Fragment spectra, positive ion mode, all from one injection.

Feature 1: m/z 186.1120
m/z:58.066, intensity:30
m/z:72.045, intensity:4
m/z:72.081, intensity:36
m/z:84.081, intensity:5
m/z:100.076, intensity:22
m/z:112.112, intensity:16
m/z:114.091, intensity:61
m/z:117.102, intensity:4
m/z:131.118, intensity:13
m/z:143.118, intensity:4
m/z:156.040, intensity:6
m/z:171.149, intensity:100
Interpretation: C9H16NO3+; most likely C9H15NO3 as [M+H]+. No structure assigned. Estimated probability 0.92. RT 1.1 min.
Peak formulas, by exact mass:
- m/z 58.066 C3H8N+
- m/z 72.081 C4H10N+
- m/z 84.081 C5H10N+
- m/z 100.076 C5H10NO+ loss of C4H6O2
- m/z 112.112 C7H14N+ loss of C2H2O3
- m/z 114.091 C6H12NO+ loss of C3H4O2

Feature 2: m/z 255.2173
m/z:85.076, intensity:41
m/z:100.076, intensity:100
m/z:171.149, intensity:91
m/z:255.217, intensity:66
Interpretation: Tentative composition C13H27N4O+. Estimated probability 0.90. RT 1.1 min.
Peak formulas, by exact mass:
- m/z 85.076 C4H9N2+
- m/z 100.076 C5H10NO+
- m/z 171.149 C9H19N2O+ loss of C4H8N2
- m/z 255.217 C13H27N4O+ precursor

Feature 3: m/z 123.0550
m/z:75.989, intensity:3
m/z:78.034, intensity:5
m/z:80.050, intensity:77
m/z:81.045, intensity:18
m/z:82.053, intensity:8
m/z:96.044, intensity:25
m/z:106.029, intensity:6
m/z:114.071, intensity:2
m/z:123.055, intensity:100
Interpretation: [M+H]+ of C6H6N2O; best candidate, uncertain: Nicotinamide, NC(=O)c1cccnc1. The call may need more than this one scan. Estimated probability 0.64. RT 1.2 min.
Possible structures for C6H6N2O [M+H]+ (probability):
- Nicotinamide, NC(=O)c1cccnc1: 0.64
- something else: 0.36
Peak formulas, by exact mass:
- m/z 78.034 C5H4N+ loss of CH3NO
- m/z 80.050 C5H6N+ loss of HNCO
- m/z 81.045 C4H5N2+ loss of C2H2O
- m/z 96.044 C5H6NO+ loss of HCN
- m/z 106.029 C6H4NO+ loss of NH3
- m/z 123.055 C6H7N2O+ precursor

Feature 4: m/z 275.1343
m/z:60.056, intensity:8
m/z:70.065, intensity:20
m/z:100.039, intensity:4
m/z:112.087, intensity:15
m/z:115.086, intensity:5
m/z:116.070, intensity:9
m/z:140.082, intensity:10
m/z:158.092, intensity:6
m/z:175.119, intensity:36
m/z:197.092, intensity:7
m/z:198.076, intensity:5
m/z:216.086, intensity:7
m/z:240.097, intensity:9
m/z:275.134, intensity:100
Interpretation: Tentatively 5-carbamimidamido-2-(3-carboxypropanoylamino)pentanoic acid, NC(N)=NCCCC(NC(=O)CCC(=O)O)C(=O)O or a related isomer (C10H18N4O5, [M+H]+). Class: Carboxylic acids and derivatives. Estimated probability 0.54. RT 1.2 min.
Possible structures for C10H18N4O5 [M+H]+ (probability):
- 5-carbamimidamido-2-(3-carboxypropanoylamino)pentanoic acid, NC(N)=NCCCC(NC(=O)CCC(=O)O)C(=O)O: 0.12
- something else: 0.88
Peak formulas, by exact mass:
- m/z 70.065 C4H8N+
- m/z 100.039 C4H6NO2+
- m/z 112.087 C5H10N3+
- m/z 115.086 C5H11N2O+
- m/z 116.070 C5H10NO2+
- m/z 140.082 C6H10N3O+
- m/z 158.092 C6H12N3O2+
- m/z 175.119 C6H15N4O2+
- m/z 197.092 C9H13N2O3+ loss of CH6N2O2
- m/z 198.076 C9H12NO4+ loss of CH7N3O
- m/z 216.086 C9H14NO5+ loss of CH5N3
- m/z 240.097 C10H14N3O4+ loss of H2O + NH3
- m/z 275.134 C10H19N4O5+ precursor

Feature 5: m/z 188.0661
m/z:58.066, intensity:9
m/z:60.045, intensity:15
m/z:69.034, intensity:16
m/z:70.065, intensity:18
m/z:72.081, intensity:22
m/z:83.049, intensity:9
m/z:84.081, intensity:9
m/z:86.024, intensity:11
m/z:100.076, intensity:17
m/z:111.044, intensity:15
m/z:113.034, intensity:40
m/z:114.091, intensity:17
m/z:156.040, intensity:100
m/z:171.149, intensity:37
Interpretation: Tentative composition C6H10N3O4+. The call may need more than this one scan. Estimated probability 0.84. RT 1.2 min.
Possible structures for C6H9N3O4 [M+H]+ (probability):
- COCCn1c(=O)[nH]c(=O)[nH]c1=O (in silico): 0.12
- something else: 0.88
Peak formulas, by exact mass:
- m/z 58.066 C3H8N+
- m/z 60.045 C2H6NO+
- m/z 69.034 C4H5O+
- m/z 70.065 C4H8N+
- m/z 72.081 C4H10N+
- m/z 83.049 C5H7O+
- m/z 84.081 C5H10N+
- m/z 86.024 C3H4NO2+
- m/z 100.076 C5H10NO+ loss of CN2O3
- m/z 113.034 C4H5N2O2+ loss of C2H5NO2
- m/z 156.040 C5H6N3O3+ loss of CH4O

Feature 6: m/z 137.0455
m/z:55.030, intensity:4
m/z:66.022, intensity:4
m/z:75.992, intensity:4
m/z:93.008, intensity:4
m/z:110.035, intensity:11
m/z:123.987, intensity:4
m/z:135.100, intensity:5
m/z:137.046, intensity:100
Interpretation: [M+H]+ of C5H4N4O; best candidate, uncertain: Allopurinol, Oc1ncnc2n[nH]cc12. Estimated probability 0.61. RT 1.2 min.
Possible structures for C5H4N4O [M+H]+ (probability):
- Allopurinol, Oc1ncnc2n[nH]cc12: 0.61
- 3H-pyrazolo[4,3-d]pyrimidin-7-ol, Oc1ncnc2c1N=NC2: 0.08
- 6,9-dihydropurin-8-one, O=C1N=C2CN=CN=C2N1: 0.04
- something else: 0.27
Peak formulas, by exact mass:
- m/z 55.030 C2H3N2+ loss of C3H2N2O
- m/z 93.008 C4HN2O+ loss of CH4N2
- m/z 110.035 C4H4N3O+ loss of HCN
- m/z 137.046 C5H5N4O+ precursor

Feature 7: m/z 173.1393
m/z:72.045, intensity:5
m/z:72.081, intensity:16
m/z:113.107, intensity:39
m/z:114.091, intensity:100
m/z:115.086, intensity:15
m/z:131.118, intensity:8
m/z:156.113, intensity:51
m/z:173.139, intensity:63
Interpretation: [M+H]+ of C7H16N4O, probably Acetylagmatine, CC(=O)NCCCCNC(=N)N. Estimated probability 0.81. RT 1.2 min.
Possible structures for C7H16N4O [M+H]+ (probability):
- Acetylagmatine, CC(=O)NCCCCNC(=N)N: 0.81
- something else: 0.19
Peak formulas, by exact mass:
- m/z 72.045 C3H6NO+
- m/z 72.081 C4H10N+
- m/z 113.107 C6H13N2+ loss of CH4N2O
- m/z 114.091 C6H12NO+ (piece *CCCCNC(C)=O)
- m/z 115.086 C5H11N2O+ loss of C2H6N2
- m/z 131.118 C6H15N2O+ loss of CH2N2
- m/z 156.113 C7H14N3O+ loss of NH3
- m/z 173.139 C7H17N4O+ precursor

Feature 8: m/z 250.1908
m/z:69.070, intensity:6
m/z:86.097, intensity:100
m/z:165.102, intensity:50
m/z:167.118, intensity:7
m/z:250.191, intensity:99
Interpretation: C14H24N3O+; most likely C14H23N3O as [M+H]+. No structure assigned. Estimated probability 0.83. RT 1.2 min.
Peak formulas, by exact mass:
- m/z 69.070 C5H9+
- m/z 86.097 C5H12N+
- m/z 165.102 C9H13N2O+ loss of C5H11N
- m/z 167.118 C9H15N2O+ loss of C5H9N
- m/z 250.191 C14H24N3O+ precursor

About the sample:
Study design: Untargeted comparative metabolomics of C. elegans wild type and hacl-1 alpha-oxidation mutants, including citronellic acid supplementation and cyclopropane-lipid-deficient bacterial diet. These runs are pooled samples used for MS/MS acquisition.
Run type: pooled QC
Method: positive ionization, MS/MS, C18 HPLC-HRMS
Title: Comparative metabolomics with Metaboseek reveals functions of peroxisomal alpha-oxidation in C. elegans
